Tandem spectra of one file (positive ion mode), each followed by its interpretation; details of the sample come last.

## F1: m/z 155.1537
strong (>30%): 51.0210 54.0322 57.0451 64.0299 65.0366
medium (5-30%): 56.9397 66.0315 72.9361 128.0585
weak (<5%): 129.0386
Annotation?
Best ion formula, uncertain: C9H19N2+. Some main peaks are unassigned, so the spectrum may be mixed. Observed at 0.9 min.

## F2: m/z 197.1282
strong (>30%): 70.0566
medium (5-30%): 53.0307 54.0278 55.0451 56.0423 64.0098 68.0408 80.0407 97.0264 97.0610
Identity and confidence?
Best ion formula, uncertain: C10H17N2O2+. A better scan would help confirm this. Some main peaks are unassigned, so the spectrum may be mixed. Observed at 1.0 min.

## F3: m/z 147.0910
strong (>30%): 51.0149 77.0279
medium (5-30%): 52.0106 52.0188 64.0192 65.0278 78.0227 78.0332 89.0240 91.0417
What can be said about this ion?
The ion is C9H11N2+. A better scan would help confirm this. Some main peaks are unassigned, so the spectrum may be mixed. Observed at 0.9 min.

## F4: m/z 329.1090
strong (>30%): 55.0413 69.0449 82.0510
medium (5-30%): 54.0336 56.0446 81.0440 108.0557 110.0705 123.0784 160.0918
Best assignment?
By mass alone: 69.0449 C3H5N2+, 54.0336 C3H4N+. Candidate ion formulas, none certain: C12H17N4O7+ (85% of fragment height). Observed at 0.9 min.

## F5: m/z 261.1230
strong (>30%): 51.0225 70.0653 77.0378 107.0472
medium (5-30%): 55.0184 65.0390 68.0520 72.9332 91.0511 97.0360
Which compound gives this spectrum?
[M+H]+ of C14H16N2O3; probably cyclo(tyrosyl-prolyl), O=C1NC(Cc2ccc(O)cc2)C(=O)N2CCCC12 or a near isomer. (p = 0.89). Observed at 1.0 min.
Peak formulas, by exact mass: 51.0225 C4H3+ | 55.0184 C3H3O+ | 65.0390 C5H5+ | 70.0653 C4H8N+ | 77.0378 C6H5+ | 91.0511 C2H7N2O2+ | 107.0472 C7H7O+
Chance of each structure for C14H16N2O3 [M+H]+: cyclo(tyrosyl-prolyl), O=C1NC(Cc2ccc(O)cc2)C(=O)N2CCCC12 (0.89) | none of these (0.11)

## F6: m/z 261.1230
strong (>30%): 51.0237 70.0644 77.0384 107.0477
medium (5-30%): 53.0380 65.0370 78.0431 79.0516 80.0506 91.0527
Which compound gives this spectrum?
[M+H]+ of C14H16N2O3; probably cyclo(tyrosyl-prolyl), O=C1NC(Cc2ccc(O)cc2)C(=O)N2CCCC12 or a near isomer. (p = 0.89). Observed at 1.0 min.
Peak formulas, by exact mass: 51.0237 C4H3+ | 53.0380 C4H5+ | 65.0370 C5H5+ | 70.0644 C4H8N+ | 77.0384 C6H5+ | 80.0506 C5H6N+ | 91.0527 C7H7+ | 107.0477 C7H7O+
Chance of each structure for C14H16N2O3 [M+H]+: cyclo(tyrosyl-prolyl), O=C1NC(Cc2ccc(O)cc2)C(=O)N2CCCC12 (0.89) | none of these (0.11)

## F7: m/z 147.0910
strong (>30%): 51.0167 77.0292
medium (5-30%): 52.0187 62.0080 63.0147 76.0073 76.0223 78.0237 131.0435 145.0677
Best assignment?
Best ion formula, uncertain: C9H11N2+. Some main peaks are unassigned, so the spectrum may be mixed. Observed at 0.9 min.

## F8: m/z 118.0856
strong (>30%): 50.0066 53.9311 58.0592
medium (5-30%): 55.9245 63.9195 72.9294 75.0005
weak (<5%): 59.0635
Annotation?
The ion is C5H12NO2+. Some main peaks are unassigned, so the spectrum may be mixed. Observed at 0.9 min.

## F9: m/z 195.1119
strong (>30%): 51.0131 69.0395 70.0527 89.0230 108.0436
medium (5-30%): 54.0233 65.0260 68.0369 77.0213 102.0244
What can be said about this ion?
Best ion formula, uncertain: C10H15N2O2+. A better scan would help confirm this. Some main peaks are unassigned, so the spectrum may be mixed. Observed at 0.9 min.

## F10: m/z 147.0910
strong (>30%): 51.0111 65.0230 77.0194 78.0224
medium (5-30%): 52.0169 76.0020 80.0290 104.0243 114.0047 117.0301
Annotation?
Best ion formula, uncertain: C9H11N2+. Some main peaks are unassigned, so the spectrum may be mixed. Observed at 0.9 min.

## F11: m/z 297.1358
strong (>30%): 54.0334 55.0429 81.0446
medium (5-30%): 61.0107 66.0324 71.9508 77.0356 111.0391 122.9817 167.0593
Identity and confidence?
By mass alone: 81.0446 C4H5N2+, 54.0334 C3H4N+. Observed at 0.9 min.

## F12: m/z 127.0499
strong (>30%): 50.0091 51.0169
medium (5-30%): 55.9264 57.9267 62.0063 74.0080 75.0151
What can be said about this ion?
Best ion formula, uncertain: C5H7N2O2+. Some main peaks are unassigned, so the spectrum may be mixed. Observed at 1.0 min.

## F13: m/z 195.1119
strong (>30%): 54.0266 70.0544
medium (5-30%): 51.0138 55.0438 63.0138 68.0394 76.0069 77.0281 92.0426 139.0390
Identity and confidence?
Best ion formula, uncertain: C10H15N2O2+. A better scan would help confirm this. Some main peaks are unassigned, so the spectrum may be mixed. Observed at 0.9 min.

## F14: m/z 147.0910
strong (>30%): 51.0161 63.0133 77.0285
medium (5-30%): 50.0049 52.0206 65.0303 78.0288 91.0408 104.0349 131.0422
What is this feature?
The ion is C9H11N2+. A better scan would help confirm this. Some main peaks are unassigned, so the spectrum may be mixed. Observed at 0.9 min.

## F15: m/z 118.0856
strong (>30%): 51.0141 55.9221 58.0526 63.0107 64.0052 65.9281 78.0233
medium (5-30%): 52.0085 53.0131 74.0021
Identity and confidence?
Best ion formula, uncertain: C5H12NO2+. Some main peaks are unassigned, so the spectrum may be mixed. Observed at 0.9 min.

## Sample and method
Source: Antarctic bacteria
MS platform: Agilent QTOF
Preparation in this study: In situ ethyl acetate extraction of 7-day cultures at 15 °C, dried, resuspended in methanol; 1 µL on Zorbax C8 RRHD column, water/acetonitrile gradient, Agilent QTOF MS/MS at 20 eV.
Medium: YES
Treatment: sodium nitroprusside (SNP)
Dataset: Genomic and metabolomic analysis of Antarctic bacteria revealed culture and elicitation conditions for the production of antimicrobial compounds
